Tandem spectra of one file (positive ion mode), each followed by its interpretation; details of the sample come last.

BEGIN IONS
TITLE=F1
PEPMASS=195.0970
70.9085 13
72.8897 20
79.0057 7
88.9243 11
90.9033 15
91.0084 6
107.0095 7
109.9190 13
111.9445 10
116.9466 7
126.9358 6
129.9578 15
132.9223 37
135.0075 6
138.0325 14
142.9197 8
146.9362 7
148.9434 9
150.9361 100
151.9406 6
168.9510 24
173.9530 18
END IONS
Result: Reads as inorganic or metal-containing ion. (p = 0.80). Elutes at 0.2 min.

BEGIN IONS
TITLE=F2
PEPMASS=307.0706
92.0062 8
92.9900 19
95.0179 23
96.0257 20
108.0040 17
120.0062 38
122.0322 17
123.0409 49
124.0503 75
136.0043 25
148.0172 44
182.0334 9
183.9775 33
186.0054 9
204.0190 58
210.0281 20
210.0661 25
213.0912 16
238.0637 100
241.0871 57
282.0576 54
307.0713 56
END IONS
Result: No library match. Formula: undetermined. Elutes at 2.3 min.

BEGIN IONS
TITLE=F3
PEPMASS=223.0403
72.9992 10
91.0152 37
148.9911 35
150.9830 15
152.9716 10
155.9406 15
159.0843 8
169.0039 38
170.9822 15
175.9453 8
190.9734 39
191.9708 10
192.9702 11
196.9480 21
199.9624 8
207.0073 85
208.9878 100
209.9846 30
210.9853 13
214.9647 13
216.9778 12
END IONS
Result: Reads as inorganic or metal-containing ion. (p = 0.80). Elutes at 3.0 min.

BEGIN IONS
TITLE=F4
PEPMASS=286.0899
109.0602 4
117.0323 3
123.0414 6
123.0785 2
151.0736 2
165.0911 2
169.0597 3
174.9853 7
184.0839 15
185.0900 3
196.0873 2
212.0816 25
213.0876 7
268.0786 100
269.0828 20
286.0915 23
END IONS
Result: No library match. Ranked ion formulas (unconfirmed): C10H17NNaO7+, score 0.33; C16H16NO2S+, score 0.19. Losses from the precursor: H2O to 268.0786. Elutes at 3.1 min.

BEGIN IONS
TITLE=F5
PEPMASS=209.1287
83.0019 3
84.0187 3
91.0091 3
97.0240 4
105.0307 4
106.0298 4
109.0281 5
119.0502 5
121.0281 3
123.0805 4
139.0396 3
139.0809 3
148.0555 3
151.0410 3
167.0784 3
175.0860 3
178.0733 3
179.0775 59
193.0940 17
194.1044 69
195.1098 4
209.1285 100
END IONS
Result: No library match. Formula: undetermined. Elutes at 3.1 min.

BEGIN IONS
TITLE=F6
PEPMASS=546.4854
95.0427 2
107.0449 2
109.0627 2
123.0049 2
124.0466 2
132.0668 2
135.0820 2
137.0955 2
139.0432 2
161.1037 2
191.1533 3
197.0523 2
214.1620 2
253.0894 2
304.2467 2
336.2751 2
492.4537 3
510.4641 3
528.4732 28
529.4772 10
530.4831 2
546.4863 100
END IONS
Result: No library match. Formula: undetermined. Losses from the precursor: H2O to 528.4732, 3 H2O to 492.4537. Elutes at 3.6 min.

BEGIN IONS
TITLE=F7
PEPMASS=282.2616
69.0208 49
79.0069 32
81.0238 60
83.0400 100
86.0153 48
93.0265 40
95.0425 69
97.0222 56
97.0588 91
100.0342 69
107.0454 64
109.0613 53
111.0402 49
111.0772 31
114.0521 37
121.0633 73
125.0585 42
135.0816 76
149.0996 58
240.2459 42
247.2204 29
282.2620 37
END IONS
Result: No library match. Formula: undetermined. Elutes at 3.9 min.

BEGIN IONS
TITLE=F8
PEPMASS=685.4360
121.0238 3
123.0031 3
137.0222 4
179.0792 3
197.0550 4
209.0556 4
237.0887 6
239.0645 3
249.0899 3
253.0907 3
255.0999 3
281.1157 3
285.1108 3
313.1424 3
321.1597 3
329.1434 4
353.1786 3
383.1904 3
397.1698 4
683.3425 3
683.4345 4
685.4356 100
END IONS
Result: Best ion formula, uncertain: C42H63NaO4P+. This ion alone may not settle the call. Elutes at 5.0 min.

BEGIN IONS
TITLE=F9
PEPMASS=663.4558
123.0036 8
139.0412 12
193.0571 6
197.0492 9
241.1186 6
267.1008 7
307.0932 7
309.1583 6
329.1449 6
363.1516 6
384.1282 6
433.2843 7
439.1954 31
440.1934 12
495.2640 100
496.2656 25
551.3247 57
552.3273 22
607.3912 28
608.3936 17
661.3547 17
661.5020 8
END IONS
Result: Ion formula C42H64O4P+; adduct and structure open. Elutes at 5.3 min.

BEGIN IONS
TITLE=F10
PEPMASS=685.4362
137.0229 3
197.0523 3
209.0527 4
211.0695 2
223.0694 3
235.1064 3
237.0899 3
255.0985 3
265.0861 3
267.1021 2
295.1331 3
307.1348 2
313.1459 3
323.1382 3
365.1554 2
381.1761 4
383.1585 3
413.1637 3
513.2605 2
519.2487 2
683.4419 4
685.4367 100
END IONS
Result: Best ion formula, uncertain: C42H63NaO4P+. This ion alone may not settle the call. Elutes at 5.7 min.

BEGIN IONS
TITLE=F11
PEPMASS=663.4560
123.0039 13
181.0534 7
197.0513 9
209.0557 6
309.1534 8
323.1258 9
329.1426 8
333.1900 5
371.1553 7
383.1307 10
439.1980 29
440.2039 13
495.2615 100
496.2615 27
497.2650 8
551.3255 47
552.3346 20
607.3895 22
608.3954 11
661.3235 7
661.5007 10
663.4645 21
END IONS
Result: Best ion formula, uncertain: C42H64O4P+. This scan alone may not settle the call. Elutes at 5.8 min.

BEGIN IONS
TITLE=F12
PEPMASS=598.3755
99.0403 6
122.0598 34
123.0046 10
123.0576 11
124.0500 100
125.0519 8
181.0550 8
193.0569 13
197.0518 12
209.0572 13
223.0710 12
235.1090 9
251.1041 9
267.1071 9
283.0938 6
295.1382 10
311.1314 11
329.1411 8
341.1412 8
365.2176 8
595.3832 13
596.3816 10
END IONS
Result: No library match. Formula: undetermined. Elutes at 5.8 min.

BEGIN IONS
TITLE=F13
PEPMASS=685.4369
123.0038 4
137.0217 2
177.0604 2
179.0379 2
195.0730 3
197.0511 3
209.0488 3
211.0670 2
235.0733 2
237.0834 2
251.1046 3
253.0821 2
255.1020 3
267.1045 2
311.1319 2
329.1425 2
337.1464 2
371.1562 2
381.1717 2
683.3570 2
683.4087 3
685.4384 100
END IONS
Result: Best ion formula, uncertain: C42H63NaO4P+. This ion alone may not settle the call. Elutes at 6.2 min.

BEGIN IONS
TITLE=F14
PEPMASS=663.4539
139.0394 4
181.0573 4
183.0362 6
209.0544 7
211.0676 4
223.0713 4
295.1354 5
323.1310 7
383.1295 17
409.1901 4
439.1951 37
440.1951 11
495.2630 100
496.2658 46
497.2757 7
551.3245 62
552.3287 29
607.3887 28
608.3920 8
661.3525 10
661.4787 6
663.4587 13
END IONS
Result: Ion formula C42H64O4P+; adduct and structure open. This scan alone may not settle the call. Elutes at 6.6 min.

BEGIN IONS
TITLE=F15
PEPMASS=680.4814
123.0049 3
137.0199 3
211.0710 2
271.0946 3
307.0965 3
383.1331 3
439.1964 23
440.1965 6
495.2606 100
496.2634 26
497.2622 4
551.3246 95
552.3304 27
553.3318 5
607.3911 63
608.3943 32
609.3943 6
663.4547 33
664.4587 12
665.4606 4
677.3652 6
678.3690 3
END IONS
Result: Best ion formula, uncertain: C42H67NO4P+. Elutes at 6.7 min.

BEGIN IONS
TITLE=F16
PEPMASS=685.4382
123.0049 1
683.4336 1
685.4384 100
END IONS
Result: Ion formula C42H63NaO4P+; adduct and structure open. This ion alone may not settle the call. Elutes at 6.7 min.

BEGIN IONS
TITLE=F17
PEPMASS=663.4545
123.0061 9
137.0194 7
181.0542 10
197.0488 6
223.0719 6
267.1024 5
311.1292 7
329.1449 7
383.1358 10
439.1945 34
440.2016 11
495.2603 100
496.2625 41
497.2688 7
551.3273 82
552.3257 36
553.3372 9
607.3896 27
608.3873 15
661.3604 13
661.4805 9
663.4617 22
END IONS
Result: Ion formula C42H64O4P+; adduct and structure open. This scan alone may not settle the call. Some main peaks are unassigned, so the spectrum may be mixed. Elutes at 7.2 min.

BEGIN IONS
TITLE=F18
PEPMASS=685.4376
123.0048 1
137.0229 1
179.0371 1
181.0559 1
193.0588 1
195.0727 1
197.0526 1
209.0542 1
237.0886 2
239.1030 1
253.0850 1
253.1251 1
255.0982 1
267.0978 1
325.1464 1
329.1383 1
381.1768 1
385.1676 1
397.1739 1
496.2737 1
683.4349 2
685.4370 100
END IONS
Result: Ion formula C42H63NaO4P+; adduct and structure open. This ion alone may not settle the call. Elutes at 7.2 min.

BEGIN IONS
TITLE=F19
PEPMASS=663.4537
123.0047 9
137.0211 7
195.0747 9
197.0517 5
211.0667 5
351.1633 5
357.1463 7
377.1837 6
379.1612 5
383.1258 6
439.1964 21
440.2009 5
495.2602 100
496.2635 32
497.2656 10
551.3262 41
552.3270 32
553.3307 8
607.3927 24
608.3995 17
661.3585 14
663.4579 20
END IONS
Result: Ion formula C42H64O4P+; adduct and structure open. This scan alone may not settle the call. Some main peaks are unassigned, so the spectrum may be mixed. Elutes at 7.8 min.

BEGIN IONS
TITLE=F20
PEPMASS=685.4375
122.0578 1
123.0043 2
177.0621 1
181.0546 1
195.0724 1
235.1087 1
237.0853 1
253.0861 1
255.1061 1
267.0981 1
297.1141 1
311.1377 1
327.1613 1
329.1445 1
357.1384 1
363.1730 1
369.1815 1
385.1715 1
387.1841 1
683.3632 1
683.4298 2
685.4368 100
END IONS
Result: Ion formula C42H63NaO4P+; adduct and structure open. This ion alone may not settle the call. Elutes at 7.9 min.

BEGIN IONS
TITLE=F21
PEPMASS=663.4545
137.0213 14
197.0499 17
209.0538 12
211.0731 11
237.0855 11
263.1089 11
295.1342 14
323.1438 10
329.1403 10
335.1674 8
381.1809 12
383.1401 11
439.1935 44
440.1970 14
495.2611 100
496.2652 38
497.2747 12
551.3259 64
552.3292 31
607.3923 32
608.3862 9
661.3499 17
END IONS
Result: Likely formula C42H63O4P ([M+H]+, ion C42H64O4P+). Elutes at 8.2 min.

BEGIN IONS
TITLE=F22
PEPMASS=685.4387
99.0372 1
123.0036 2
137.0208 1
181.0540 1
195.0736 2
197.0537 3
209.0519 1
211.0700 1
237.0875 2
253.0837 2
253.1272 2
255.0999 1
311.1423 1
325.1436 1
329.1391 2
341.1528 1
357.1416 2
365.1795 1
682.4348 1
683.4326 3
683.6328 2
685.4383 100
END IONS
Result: Ion formula C42H63NaO4P+; adduct and structure open. This ion alone may not settle the call. Elutes at 8.6 min.

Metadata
Mass spectrometer: impact HD
Run details: run type: pooled QC
Project: Pseudo-nitzschia multistriata
Tags: Pseudo-nitzschia, Natural Products, Endometabolome, Exometabolome
